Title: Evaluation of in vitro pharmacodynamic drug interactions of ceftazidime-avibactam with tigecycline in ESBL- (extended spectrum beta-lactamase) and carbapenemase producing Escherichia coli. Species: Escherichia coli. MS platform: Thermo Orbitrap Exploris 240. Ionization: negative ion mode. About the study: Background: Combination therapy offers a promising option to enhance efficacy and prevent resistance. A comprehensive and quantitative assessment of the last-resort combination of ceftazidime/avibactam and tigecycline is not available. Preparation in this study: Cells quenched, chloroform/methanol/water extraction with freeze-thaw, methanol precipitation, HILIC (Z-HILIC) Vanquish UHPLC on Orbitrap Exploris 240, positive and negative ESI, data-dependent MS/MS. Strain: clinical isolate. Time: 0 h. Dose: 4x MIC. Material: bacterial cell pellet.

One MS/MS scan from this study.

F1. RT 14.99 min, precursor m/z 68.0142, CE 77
**major** 68.0142 [C3H2NO- (precursor)] 50.0036 [C3N- (loss of H2O)]
**minor** 49.5475
Result: Ion C3H2NO-, likely [M-H]- of C3H3NO; structure open. A better scan would help confirm this. Estimated probability 0.85.
